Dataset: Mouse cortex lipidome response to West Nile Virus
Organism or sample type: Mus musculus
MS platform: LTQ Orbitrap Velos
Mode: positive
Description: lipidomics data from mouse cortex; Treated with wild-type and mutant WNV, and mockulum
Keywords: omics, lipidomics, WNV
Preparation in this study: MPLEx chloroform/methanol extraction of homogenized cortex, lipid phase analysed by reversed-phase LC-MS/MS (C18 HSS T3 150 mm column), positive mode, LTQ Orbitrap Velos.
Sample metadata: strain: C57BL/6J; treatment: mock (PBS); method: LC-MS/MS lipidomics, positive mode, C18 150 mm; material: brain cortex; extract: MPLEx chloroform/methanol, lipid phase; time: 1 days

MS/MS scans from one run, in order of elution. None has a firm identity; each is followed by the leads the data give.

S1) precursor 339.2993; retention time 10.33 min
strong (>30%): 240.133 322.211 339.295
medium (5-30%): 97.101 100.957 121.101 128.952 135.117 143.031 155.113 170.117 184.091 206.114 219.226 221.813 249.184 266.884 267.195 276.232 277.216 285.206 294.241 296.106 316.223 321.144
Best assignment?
Tentative composition C20H39N2O2+. A better scan would help confirm this.

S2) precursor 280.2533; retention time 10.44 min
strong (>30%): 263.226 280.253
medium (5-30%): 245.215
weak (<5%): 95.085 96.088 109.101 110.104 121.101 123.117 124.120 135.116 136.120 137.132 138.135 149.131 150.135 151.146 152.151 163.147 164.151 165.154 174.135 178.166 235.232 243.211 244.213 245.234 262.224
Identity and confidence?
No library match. No formula scored well.

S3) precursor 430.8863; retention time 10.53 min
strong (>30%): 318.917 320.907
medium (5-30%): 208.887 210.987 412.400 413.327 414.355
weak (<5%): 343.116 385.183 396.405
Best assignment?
Likely inorganic or metal-containing ion. A better scan would help confirm this.

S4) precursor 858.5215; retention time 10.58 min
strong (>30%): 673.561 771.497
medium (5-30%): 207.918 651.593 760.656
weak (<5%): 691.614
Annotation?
The ion is C46H78NNaO10P+. A better scan would help confirm this.

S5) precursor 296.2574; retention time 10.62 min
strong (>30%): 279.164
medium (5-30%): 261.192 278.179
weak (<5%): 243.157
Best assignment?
The ion is C18H34NO2+. A better scan would help confirm this. Some main peaks are unassigned, so the spectrum may be mixed.

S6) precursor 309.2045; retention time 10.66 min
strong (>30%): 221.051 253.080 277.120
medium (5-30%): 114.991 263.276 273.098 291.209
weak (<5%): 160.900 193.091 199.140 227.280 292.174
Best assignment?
The ion is C18H29O4+. A better scan would help confirm this. Some main peaks are unassigned, so the spectrum may be mixed.

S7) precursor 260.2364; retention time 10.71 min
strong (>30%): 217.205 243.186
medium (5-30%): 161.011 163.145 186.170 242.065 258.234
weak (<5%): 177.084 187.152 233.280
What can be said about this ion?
Tentative composition C18H30N+. A better scan would help confirm this. Some main peaks are unassigned, so the spectrum may be mixed.

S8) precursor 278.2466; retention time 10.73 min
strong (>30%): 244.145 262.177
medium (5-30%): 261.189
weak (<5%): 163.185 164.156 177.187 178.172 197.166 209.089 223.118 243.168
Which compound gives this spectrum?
The ion is C18H32NO+. A better scan would help confirm this. Some main peaks are unassigned, so the spectrum may be mixed.

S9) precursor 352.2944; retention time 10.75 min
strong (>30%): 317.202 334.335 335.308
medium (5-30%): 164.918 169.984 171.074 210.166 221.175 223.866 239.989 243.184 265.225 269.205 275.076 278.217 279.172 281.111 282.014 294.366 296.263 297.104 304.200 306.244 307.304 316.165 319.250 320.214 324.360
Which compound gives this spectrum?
Tentative composition C20H38N3O2+. A better scan would help confirm this. Some main peaks are unassigned, so the spectrum may be mixed.

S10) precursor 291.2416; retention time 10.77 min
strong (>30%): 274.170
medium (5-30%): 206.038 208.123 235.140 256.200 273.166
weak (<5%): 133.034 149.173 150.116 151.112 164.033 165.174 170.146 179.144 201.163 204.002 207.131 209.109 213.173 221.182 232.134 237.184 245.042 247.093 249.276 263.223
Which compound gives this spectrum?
The ion is C18H31N2O+. A better scan would help confirm this. Some main peaks are unassigned, so the spectrum may be mixed.

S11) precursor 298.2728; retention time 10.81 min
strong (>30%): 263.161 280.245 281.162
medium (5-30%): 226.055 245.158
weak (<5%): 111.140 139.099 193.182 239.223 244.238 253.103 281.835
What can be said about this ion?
Tentative composition C18H36NO2+. Some main peaks are unassigned, so the spectrum may be mixed.

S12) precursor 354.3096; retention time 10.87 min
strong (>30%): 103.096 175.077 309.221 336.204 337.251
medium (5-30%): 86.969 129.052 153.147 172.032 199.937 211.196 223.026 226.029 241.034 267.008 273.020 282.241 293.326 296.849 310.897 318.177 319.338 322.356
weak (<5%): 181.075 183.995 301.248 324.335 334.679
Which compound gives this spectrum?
Tentative composition C20H40N3O2+. A better scan would help confirm this. Some main peaks are unassigned, so the spectrum may be mixed.

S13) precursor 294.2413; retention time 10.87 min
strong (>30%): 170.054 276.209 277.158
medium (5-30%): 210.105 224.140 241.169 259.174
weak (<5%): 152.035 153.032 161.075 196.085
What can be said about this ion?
Tentative composition C18H32NO2+. A better scan would help confirm this. Some main peaks are unassigned, so the spectrum may be mixed.

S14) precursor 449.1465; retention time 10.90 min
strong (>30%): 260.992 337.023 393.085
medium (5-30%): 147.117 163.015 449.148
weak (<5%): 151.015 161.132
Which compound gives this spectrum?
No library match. Candidate ion formulas, none certain: C19H31O8P2+ 0.43; C24H27NaO5P+ 0.09. Losses from the precursor: C4H8 to 393.085. By mass alone: 147.117 C11H15+.

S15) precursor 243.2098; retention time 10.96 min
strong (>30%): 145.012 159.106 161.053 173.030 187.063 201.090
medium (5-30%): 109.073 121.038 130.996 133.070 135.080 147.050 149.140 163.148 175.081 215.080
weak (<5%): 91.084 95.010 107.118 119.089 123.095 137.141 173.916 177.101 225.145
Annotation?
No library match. No formula scored well. By mass alone: 163.148 C12H19+.

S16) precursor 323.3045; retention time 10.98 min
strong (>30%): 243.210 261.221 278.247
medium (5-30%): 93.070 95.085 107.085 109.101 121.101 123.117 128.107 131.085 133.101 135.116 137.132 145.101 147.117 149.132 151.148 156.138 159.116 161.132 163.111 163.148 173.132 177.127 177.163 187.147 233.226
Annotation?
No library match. Candidate ion formulas, none certain: C20H39N2O+ 0.21. Losses from the precursor: C2H7N to 278.247. By mass alone: 163.148 C12H19+, 151.148 C11H19+, 149.132 C11H17+, 137.132 C10H17+, 135.116 C10H15+, 123.117 C9H15+, 121.101 C9H13+, 109.101 C8H13+, 107.085 C8H11+, 95.085 C7H11+, 93.070 C7H9+.

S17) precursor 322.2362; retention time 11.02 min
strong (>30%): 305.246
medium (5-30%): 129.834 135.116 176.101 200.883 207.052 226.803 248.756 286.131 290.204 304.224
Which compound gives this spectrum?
Tentative composition C19H32NO3+.

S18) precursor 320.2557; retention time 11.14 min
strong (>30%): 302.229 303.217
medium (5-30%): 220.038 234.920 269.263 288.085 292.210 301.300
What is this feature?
Tentative composition C18H35NNaO2+. Another ion of the same compound would help confirm this.

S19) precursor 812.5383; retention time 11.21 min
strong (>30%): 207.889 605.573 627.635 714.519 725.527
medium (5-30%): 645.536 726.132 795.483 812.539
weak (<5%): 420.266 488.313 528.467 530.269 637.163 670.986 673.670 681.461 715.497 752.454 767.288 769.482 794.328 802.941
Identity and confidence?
Tentative composition C44H79NO10P+. A better scan would help confirm this.
